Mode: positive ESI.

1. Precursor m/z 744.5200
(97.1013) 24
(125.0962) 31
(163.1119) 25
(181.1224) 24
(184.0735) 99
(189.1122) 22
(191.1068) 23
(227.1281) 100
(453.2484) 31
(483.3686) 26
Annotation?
Tentative formulas, best first: C40H75NO9P+ (100% of fragment height). By mass alone: 163.1119 C11H15O+, 97.1013 C7H13+. RT 352 s.

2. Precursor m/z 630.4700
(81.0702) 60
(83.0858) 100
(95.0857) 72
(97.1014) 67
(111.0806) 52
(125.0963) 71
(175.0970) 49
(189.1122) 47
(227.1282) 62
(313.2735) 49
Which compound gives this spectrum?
Tentative formulas, best first: C38H64NO6+ (100% of fragment height); C33H64N3O8+ (100% of fragment height). By mass alone: 111.0806 C7H11O+, 97.1014 C7H13+, 95.0857 C7H11+, 83.0858 C6H11+, 81.0702 C6H9+. RT 354 s.

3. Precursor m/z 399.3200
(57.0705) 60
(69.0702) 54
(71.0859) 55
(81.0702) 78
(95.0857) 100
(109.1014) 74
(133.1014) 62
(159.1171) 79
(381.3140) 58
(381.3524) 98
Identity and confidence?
By mass alone: 159.1171 C12H15+, 109.1014 C8H13+, 95.0857 C7H11+, 81.0702 C6H9+, 71.0859 C5H11+, 69.0702 C5H9+, 57.0705 C4H9+. RT 353 s.

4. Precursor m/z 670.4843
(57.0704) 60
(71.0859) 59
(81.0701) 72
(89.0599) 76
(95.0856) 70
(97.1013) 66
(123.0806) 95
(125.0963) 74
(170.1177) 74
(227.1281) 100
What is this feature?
Tentative formulas, best first: C44H64NO4+ (100% of fragment height). By mass alone: 97.1013 C7H13+, 95.0856 C7H11+, 89.0599 C4H9O2+, 81.0701 C6H9+, 71.0859 C5H11+, 57.0704 C4H9+. Possible markers: 89.0599 (polyethylene glycol unit). RT 352 s.

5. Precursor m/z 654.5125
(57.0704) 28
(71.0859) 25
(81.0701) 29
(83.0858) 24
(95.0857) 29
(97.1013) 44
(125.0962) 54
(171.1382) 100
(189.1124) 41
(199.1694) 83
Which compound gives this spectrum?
Best ion formula, uncertain: C34H72NO10+. A better scan would help confirm this. Confidence 0.70. RT 354 s.
Possible structures for C34H68O10 [M+NH4]+ (probability): CCCCCCCCCCCCCCCCCC(=O)OCCOCCOCCOCCOCCOCCOCCOCCO 0.31; not listed 0.69
Fragment ions: 57.0704 = C4H9+; 71.0859 = C5H11+; 81.0701 = C6H9+; 83.0858 = C6H11+; 95.0857 = C7H11+; 97.1013 = C7H13+; 171.1382 = C10H19O2+; 189.1124 = C9H17O4+; 199.1694 = C12H23O2+

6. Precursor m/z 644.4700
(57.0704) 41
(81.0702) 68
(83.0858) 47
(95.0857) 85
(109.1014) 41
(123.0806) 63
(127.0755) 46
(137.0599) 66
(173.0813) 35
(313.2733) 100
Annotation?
Ion C35H66NO9+, likely [M+NH4]+ of C35H62O9; structure open. Confidence 0.78. RT 353 s.
Fragment ions: 57.0704 = C4H9+; 81.0702 = C6H9+; 83.0858 = C6H11+; 95.0857 = C7H11+; 109.1014 = C8H13+; 127.0755 = C7H11O2+; 137.0599 = C8H9O2+; 173.0813 = C8H13O4+; 313.2733 = C19H37O3+

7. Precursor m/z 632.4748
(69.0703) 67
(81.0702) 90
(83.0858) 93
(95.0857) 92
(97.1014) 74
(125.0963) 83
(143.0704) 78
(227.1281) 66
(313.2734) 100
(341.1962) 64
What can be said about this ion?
Best ion formula, uncertain: C34H66NO9+. RT 353 s.
Fragment ions: 69.0703 = C5H9+; 81.0702 = C6H9+; 83.0858 = C6H11+; 95.0857 = C7H11+; 97.1014 = C7H13+; 143.0704 = C7H11O3+; 227.1281 = C12H19O4+; 313.2734 = C19H37O3+; 341.1962 = C18H29O6+

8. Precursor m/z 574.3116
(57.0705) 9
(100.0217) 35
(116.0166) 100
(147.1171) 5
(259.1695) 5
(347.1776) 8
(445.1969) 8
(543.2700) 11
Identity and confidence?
Losses from the precursor: CH5N to 543.2700. By mass alone: 147.1171 C11H15+, 57.0705 C4H9+. RT 353 s.

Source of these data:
Sample origin: Homo sapiens
MS platform: Q Exactive
Preparation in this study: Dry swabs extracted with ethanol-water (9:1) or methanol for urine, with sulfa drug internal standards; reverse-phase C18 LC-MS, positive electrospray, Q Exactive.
Clinical group: healthy
Method: C18 positive ESI, Q Exactive
Material: oral cavity
Extract: ethanol-water (9:1)
Study: Amerindians UrbanizationGradient
Repository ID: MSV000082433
